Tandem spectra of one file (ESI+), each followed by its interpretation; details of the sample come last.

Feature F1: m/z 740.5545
86.0955 ... 4 C5H12N+ | 107.0870 ... 5 | 111.1185 ... 4 | 120.9643 ... 4 | 123.1162 ... 5 C9H15+ | 139.0725 ... 5 | 146.9806 ... 14 | 184.0725 ... 100 | 185.0751 ... 16 | 186.0810 ... 8 | 194.1259 ... 6 | 279.1351 ... 6 C12H24O5P+ | 409.2684 ... 4 | 410.2846 ... 4 | 480.3442 ... 5 C24H51NO6P+ | 507.2514 ... 5 | 519.4221 ... 3 | 536.5270 ... 5 | 537.5273 ... 5 | 538.5334 ... 8 C38H68N+ | 540.4977 ... 4 | 591.3600 ... 3 | 603.5333 ... 8 C39H71O4+ | 681.4770 ... 13 | 683.4962 ... 21 | 723.5053 ... 4 | 737.5867 ... 5 | 738.5010 ... 4
Result: A weak lead: PC O-34:4, C42H78NO7P, [M+H]+. Confidence 0.58. RT = 12.0 min

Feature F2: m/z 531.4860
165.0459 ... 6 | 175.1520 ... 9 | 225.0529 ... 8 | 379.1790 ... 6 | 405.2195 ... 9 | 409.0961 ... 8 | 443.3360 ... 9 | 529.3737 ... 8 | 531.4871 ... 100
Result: Composition C32H64N2NaO2+; not identified further. This ion alone may not settle the call. RT = 12.0 min

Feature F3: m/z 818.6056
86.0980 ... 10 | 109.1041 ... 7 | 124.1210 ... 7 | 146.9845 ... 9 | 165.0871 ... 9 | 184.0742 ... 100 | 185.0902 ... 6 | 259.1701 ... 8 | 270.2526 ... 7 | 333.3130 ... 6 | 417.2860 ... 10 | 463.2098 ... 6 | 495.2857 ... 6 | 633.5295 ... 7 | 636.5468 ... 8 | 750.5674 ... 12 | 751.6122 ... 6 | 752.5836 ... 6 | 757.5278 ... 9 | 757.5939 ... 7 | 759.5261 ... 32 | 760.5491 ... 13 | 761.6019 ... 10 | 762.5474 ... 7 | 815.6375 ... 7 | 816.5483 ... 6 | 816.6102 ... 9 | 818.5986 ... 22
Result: Best ion formula, uncertain: C48H85NO7P+. RT = 12.1 min

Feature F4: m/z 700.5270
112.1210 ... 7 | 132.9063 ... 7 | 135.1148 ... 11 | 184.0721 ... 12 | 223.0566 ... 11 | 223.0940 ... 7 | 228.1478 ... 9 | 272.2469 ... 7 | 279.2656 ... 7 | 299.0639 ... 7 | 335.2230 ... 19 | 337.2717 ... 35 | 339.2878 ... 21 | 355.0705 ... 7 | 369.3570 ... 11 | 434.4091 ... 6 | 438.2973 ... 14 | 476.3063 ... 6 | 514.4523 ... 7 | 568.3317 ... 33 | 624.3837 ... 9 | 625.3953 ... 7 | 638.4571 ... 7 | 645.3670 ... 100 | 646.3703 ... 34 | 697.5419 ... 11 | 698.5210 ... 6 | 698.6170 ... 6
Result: Best ion formula, uncertain: C39H75NO7P+. Some main peaks are unassigned, so the spectrum may be mixed. RT = 12.1 min

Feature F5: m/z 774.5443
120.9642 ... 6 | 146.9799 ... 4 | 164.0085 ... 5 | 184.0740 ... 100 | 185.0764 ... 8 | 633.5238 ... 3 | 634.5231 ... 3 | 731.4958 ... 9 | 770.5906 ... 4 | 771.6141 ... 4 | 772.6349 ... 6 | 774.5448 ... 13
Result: Likely formula C45H76NO7P ([M+H]+, ion C45H77NO7P+). Likely class: Glycerophospholipids. This scan alone may not settle the call. Confidence 0.76. RT = 12.3 min

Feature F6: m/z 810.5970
146.9813 ... 94 | 164.9902 ... 8 | 184.0732 ... 100 | 264.2680 ... 10 C18H34N+ | 287.2301 ... 6 | 362.2700 ... 7 C22H36NO3+ | 390.2025 ... 6 C18H33NO6P+ | 555.4038 ... 6 | 603.5352 ... 11 C39H71O4+ | 604.5557 ... 10 | 605.5526 ... 19 | 607.5687 ... 14 C42H73NO+• | 608.5632 ... 7 C38H74NO4+ | 625.5215 ... 38 | 626.5276 ... 19 | 627.5237 ... 20 | 628.5428 ... 17 | 629.5496 ... 16 C41H73O4+ | 740.5565 ... 6 C42H79NO7P+ (C4H6O lost) | 749.5104 ... 44 | 750.5157 ... 18 | 751.5240 ... 24 C43H76O8P+ (C3H9N lost) | 752.5220 ... 8 C42H75NO8P+ (C4H10 lost) | 753.5430 ... 33 C43H78O8P+ (C3H7N lost) | 754.5399 ... 8 C42H77NO8P+ (C4H8 lost) | 756.5521 ... 8 C42H79NO8P+ (C4H6 lost) | 808.5783 ... 62 | 810.5986 ... 67 C46H85NO8P+ (precursor)
Result: Probably PC 38:4, C46H84NO8P, as [M+H]+. Confidence 0.74. RT = 12.4 min

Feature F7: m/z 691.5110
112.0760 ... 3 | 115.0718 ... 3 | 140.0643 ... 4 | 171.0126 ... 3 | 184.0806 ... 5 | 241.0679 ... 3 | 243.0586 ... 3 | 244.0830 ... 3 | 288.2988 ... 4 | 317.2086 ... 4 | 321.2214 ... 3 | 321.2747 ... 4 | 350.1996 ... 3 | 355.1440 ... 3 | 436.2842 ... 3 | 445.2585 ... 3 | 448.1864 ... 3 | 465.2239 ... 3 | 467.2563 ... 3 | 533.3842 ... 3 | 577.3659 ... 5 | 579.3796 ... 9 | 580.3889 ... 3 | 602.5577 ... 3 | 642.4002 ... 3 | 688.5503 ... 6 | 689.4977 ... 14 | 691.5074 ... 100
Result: Best ion formula, uncertain: C39H72NaO8+. This ion alone may not settle the call. RT = 12.4 min

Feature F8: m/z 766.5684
146.9837 ... 15 C4H4O4P+ | 164.0081 ... 16 | 184.0736 ... 100 | 184.1236 ... 5 | 185.0781 ... 16 | 278.1404 ... 8 | 279.2575 ... 4 | 280.3132 ... 4 | 322.1240 ... 12 | 378.1906 ... 7 | 396.2053 ... 7 | 424.2607 ... 5 C23H39NO4P+ | 554.4023 ... 8 | 562.5263 ... 6 | 564.5326 ... 4 C36H70NO3+ | 583.4992 ... 4 | 603.6048 ... 5 C41H79O2+ | 626.5274 ... 8 C37H73NO4P+ | 627.5426 ... 5 | 628.5509 ... 7 | 706.5034 ... 6 | 707.4993 ... 17 C41H72O7P+ (C3H9N lost) | 708.5003 ... 8 | 709.5041 ... 21 C40H72NO7P+• | 711.5202 ... 6 | 725.5110 ... 7 | 763.5765 ... 6 | 766.5701 ... 25 C44H81NO7P+ (precursor)
Result: Composition C44H81NO7P+; not identified further. Likely class: Glycerophospholipids. This scan alone may not settle the call. Confidence 0.91. RT = 12.4 min

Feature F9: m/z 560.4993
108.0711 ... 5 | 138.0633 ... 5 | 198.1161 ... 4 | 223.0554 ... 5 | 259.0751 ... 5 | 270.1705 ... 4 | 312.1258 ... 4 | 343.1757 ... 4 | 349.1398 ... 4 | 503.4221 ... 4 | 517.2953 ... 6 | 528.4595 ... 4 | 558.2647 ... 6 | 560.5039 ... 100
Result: Composition C34H67NNaO3+; not identified further. This ion alone may not settle the call. RT = 12.4 min

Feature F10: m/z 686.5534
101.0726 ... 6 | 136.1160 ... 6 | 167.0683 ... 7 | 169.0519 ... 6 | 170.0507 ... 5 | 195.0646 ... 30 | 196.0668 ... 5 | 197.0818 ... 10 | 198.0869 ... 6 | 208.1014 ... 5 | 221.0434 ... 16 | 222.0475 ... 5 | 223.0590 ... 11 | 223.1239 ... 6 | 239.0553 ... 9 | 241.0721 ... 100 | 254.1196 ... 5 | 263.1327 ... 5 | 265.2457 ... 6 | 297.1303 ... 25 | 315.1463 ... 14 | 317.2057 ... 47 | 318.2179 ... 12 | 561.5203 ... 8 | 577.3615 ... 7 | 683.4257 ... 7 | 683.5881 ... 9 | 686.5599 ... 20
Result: Best ion formula, uncertain: C39H76NO8+. This scan alone may not settle the call. RT = 12.4 min

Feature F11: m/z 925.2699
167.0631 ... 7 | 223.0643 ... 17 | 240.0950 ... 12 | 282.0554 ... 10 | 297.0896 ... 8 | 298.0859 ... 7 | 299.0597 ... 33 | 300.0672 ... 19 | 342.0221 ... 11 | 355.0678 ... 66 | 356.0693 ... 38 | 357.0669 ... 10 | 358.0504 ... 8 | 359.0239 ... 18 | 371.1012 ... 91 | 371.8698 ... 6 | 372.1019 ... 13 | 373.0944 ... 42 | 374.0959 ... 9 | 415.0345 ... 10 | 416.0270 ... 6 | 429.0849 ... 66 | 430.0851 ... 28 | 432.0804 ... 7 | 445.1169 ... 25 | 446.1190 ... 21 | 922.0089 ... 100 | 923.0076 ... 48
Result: Likely siloxane background ion. Confidence 0.95. RT = 12.5 min

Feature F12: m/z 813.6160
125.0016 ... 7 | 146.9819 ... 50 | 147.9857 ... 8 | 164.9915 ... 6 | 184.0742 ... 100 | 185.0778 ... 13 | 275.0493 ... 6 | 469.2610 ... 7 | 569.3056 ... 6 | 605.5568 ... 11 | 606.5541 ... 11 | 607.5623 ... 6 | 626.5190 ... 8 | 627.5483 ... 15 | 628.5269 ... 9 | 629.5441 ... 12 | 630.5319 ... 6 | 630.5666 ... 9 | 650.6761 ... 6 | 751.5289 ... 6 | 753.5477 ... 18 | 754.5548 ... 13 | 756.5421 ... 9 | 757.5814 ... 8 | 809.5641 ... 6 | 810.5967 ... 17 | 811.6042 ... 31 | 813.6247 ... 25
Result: Best ion formula, uncertain: C46H87NO8P+. What was isolated is the M+1 isotope of that ion. RT = 12.6 min

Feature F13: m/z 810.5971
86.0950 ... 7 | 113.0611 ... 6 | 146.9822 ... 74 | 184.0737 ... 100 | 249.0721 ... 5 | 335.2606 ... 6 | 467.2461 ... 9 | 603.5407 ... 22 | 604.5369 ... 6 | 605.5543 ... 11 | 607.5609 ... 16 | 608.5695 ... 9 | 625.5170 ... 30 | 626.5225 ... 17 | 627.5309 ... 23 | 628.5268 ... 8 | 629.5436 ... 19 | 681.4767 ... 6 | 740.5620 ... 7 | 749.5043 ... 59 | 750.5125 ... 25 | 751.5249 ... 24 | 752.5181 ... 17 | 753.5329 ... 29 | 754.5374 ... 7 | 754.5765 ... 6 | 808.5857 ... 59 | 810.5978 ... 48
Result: Composition C46H85NO8P+; not identified further. This scan alone may not settle the call. RT = 12.7 min

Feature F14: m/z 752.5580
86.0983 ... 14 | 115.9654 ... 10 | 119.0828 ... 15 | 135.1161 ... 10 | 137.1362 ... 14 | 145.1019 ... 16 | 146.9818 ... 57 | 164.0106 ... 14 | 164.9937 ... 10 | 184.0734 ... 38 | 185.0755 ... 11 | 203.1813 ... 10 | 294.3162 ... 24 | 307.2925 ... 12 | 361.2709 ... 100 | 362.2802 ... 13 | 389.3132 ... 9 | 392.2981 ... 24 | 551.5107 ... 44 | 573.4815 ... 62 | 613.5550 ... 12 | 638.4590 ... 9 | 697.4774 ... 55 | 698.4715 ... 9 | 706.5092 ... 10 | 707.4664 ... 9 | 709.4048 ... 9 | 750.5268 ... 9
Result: Best ion formula, uncertain: C43H79NO7P+. RT = 12.7 min

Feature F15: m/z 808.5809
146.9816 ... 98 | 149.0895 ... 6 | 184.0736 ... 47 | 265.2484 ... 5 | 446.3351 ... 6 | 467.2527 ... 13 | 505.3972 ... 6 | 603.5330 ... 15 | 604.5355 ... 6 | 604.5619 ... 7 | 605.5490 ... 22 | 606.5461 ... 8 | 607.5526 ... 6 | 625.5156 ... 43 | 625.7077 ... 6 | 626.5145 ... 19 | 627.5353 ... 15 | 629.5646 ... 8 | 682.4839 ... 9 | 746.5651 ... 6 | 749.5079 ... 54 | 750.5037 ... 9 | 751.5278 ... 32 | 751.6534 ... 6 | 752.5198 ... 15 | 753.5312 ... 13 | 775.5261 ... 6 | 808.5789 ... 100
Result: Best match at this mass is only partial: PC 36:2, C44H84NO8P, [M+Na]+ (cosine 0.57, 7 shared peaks). Neutral losses: C4H8 to 752.5198, C3H9N to 749.5079. RT = 13.0 min

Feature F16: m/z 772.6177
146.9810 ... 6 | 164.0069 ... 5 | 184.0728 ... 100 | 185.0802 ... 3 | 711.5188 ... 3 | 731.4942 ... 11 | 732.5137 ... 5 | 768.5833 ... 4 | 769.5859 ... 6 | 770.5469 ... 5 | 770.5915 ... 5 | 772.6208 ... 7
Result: Probably PC O-36:2, C44H86NO7P, as [M+H]+. Confidence 0.76. RT = 13.0 min

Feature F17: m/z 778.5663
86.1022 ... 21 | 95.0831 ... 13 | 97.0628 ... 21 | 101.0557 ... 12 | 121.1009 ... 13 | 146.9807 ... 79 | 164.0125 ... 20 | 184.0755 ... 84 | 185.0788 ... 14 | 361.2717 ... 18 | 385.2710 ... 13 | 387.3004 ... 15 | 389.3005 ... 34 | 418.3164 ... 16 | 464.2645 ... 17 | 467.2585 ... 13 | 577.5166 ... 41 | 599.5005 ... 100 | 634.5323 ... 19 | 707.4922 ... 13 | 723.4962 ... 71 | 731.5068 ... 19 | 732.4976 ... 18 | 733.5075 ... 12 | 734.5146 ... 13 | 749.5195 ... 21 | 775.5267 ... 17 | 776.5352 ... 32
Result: Neutral losses: C2H7N to 733.5075. Low-mass fragments fit 121.1009 C9H13+. RT = 13.0 min

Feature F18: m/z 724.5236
83.0868 ... 10 | 104.1059 ... 8 | 129.0549 ... 7 C6H9O3+ | 137.0546 ... 6 | 145.9996 ... 6 C4H5NO3P+ | 183.1136 ... 6 C7H20O3P+ | 184.0752 ... 100 | 185.0759 ... 20 | 186.0763 ... 11 C8H12NO4+ | 219.2099 ... 6 C16H27+ | 279.2665 ... 9 | 330.2862 ... 6 | 333.2215 ... 6 C24H29O+ | 337.2692 ... 14 | 363.2920 ... 10 C26H37N+• | 364.2582 ... 6 | 364.2963 ... 10 C19H43NO3P+ | 390.2729 ... 8 | 399.2225 ... 8 | 407.2397 ... 7 | 659.5452 ... 7 | 664.4586 ... 6 | 679.4659 ... 13 C39H68O7P+ (C2H7N lost) | 680.4791 ... 12 C39H69O7P+• | 685.4351 ... 21 | 686.4312 ... 7 | 722.5045 ... 13 | 724.5310 ... 13 C41H75NO7P+ (precursor)
Result: A weak lead: LPC 33:5 or its isomer PC O-33:5, C41H74NO7P, [M+H]+. Confidence 0.58. RT = 13.1 min

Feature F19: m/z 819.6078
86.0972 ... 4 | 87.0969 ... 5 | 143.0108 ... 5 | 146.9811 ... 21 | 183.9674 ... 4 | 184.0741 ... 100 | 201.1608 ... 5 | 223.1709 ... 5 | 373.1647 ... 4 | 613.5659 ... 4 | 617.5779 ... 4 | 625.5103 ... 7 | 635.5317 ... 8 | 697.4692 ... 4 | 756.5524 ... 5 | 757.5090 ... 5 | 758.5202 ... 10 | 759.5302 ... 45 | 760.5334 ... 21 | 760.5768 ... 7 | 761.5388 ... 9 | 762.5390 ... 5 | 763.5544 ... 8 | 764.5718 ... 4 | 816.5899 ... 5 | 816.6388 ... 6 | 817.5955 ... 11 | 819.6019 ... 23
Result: A weak lead: PC O-40:7, C48H84NO7P, [M+H]+. What was isolated is the M+1 isotope of that ion. Confidence 0.68. RT = 13.1 min

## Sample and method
Sample origin: Homo sapiens
Mass spectrometer: maXis
Sample: method: Bruker maXis Impact II, C18 reversed-phase LC-MS/MS; clinical group: cystic fibrosis; material: sputum; extract: ethyl acetate and methanol
Title: Longitudinal CF Sputum Samples
Keywords: Cystic Fibrosis
MassIVE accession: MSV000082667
